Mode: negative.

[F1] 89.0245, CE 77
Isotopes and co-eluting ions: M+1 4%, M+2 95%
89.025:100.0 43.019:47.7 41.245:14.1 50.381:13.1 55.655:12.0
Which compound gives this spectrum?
Ion formula C3H5O3-; adduct and structure open. A better scan would help confirm this. Confidence 0.98. It comes off at 18.4 min.
Peak formulas, by exact mass: 43.019 C2H3O- (CH2O2 lost); 89.025 C3H5O3- (precursor)

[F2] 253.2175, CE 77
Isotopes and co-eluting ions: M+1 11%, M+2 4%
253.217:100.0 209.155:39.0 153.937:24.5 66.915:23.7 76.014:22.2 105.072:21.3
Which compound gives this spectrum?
Tentatively the lipid FA 16:1 (C16H30O2, [M-H]-). It comes off at 18.4 min.

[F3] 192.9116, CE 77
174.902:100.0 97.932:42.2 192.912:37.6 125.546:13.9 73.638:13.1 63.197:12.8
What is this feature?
Reads as inorganic or metal-containing ion. A better scan would help confirm this. Confidence 0.78. It comes off at 18.4 min.

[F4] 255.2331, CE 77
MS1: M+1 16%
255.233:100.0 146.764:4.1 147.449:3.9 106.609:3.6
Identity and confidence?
Ion formula probably C16H31O2-. A better scan would help confirm this. It comes off at 18.4 min.

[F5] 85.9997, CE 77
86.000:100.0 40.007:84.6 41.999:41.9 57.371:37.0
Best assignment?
Ion formula CN3O2-; adduct and structure open. It comes off at 18.4 min.

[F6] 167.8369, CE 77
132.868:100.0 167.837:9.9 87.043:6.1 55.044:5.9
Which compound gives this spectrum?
Reads as inorganic or metal-containing ion. A better scan would help confirm this. Confidence 0.75. It comes off at 18.4 min.

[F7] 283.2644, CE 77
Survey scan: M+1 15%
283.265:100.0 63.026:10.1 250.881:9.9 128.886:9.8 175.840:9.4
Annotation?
Ion formula C18H35O2-; adduct and structure open. It comes off at 18.4 min.

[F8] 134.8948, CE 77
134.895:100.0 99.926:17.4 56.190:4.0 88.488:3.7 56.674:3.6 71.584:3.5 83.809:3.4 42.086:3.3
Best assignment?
Reads as inorganic or metal-containing ion. A better scan would help confirm this. Confidence 0.78. It comes off at 18.4 min.

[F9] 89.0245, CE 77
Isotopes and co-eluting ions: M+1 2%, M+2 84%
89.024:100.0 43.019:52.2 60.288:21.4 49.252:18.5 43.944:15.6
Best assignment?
Ion formula C3H5O3-; adduct and structure open. A better scan would help confirm this. It comes off at 18.5 min.

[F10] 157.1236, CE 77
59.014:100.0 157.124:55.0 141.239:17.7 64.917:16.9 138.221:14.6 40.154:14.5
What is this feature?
Likely formula C9H18O2 ([M-H]-, ion C9H17O2-). A better scan would help confirm this. Confidence 0.75. The spectrum may be mixed. It comes off at 18.4 min.
Peak formulas, by exact mass: 59.014 C2H3O2- (C7H14 lost); 157.124 C9H17O2- (precursor)
Candidates for C9H18O2 [M-H]-, with the chance of each: Heptyl acetate, CCCCCCCOC(C)=O (0.26); something else (0.74)

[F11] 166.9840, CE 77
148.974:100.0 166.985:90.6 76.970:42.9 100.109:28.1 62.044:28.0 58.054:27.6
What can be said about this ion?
Ion formula probably C4H7O3S2-. A better scan would help confirm this. Confidence 0.86. It comes off at 18.4 min.
Peak formulas, by exact mass: 76.970 CHO2S- (C3H6OS lost); 148.974 C4H5O2S2- (H2O lost); 166.985 C4H7O3S2- (precursor)

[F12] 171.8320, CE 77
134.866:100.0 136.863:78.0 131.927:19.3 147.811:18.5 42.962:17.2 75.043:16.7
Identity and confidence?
Reads as inorganic or metal-containing ion. A better scan would help confirm this. Confidence 0.78. It comes off at 18.4 min.

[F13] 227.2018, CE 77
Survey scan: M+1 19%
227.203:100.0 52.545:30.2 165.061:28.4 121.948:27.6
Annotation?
Ion formula probably C14H27O2-. A better scan would help confirm this. It comes off at 18.4 min.

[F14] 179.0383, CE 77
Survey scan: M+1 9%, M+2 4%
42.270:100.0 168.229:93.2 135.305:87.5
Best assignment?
Ion formula probably C6H11O4S-. A better scan would help confirm this. Some main peaks are unassigned, so the spectrum may be mixed. It comes off at 18.4 min.

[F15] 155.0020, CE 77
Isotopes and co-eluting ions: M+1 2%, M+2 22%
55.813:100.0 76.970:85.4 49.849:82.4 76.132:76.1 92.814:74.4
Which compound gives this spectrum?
Ion formula C3H7O5S-; adduct and structure open. A better scan would help confirm this. It comes off at 18.4 min.

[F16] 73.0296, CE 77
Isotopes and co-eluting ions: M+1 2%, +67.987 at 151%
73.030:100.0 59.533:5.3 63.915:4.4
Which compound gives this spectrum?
Ion formula C3H5O2-; adduct and structure open. A better scan would help confirm this. It comes off at 18.3 min.

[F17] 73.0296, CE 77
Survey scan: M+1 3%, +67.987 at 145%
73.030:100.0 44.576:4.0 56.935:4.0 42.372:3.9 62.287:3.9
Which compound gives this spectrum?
Ion formula probably C3H5O2-. A better scan would help confirm this. It comes off at 18.4 min.

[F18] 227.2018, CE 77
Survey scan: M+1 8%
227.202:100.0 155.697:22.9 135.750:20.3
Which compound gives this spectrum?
Ion formula probably C14H27O2-. A better scan would help confirm this. It comes off at 18.4 min.

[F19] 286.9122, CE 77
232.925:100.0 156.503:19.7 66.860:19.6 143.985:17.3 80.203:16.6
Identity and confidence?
Reads as inorganic or metal-containing ion. A better scan would help confirm this. Confidence 0.78. It comes off at 18.4 min.

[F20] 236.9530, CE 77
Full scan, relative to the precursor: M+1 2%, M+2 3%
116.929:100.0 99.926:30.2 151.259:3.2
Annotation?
Reads as inorganic or metal-containing ion. A better scan would help confirm this. Confidence 0.78. It comes off at 18.4 min.

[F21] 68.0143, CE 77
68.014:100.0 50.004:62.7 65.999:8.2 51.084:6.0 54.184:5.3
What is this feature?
Likely formula C3H3NO ([M-H]-, ion C3H2NO-). A better scan would help confirm this. Confidence 0.85. It comes off at 18.4 min.
Peak formulas, by exact mass: 50.004 C3N- (H2O lost); 68.014 C3H2NO- (precursor)

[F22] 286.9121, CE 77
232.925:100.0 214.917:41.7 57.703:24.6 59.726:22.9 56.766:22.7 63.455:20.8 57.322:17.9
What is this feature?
Reads as inorganic or metal-containing ion. A better scan would help confirm this. Confidence 0.78. It comes off at 18.4 min.

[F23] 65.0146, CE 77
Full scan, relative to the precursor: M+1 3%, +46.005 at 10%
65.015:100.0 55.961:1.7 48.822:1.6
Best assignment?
Ion formula C3HN2-; adduct and structure open. A better scan would help confirm this. It comes off at 18.4 min.

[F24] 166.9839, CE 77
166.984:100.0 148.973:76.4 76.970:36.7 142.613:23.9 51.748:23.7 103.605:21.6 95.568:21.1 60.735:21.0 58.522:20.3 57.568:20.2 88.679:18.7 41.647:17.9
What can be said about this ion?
Reads as inorganic or metal-containing ion. Confidence 0.80. It comes off at 18.4 min.

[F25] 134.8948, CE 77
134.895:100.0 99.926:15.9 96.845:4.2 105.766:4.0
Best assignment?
Reads as inorganic or metal-containing ion. A better scan would help confirm this. Confidence 0.78. It comes off at 18.5 min.

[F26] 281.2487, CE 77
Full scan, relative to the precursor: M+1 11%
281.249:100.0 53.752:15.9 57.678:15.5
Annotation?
Ion formula C18H33O2-; adduct and structure open. A better scan would help confirm this. It comes off at 18.4 min.

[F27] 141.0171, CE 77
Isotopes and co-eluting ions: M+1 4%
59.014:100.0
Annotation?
Ion formula probably C4H6NaO4-. This ion alone may not settle the call. Confidence 0.73. It comes off at 18.4 min.
Peak formulas, by exact mass: 59.014 C2H3O2- (C2H3NaO2 lost)

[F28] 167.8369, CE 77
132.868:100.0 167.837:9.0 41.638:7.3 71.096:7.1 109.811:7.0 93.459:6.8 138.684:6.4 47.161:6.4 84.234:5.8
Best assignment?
Reads as inorganic or metal-containing ion. A better scan would help confirm this. Confidence 0.76. It comes off at 18.4 min.

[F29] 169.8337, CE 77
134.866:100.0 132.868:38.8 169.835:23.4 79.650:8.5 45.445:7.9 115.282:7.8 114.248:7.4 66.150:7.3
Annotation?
Reads as inorganic or metal-containing ion. A better scan would help confirm this. Confidence 0.78. It comes off at 18.4 min.

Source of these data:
Organism: Escherichia coli
Acquired on: Thermo Orbitrap Exploris 240
Run details: material: bacterial cell pellet; dose: 4x MIC; time: 0 h; strain: clinical isolate
Dataset: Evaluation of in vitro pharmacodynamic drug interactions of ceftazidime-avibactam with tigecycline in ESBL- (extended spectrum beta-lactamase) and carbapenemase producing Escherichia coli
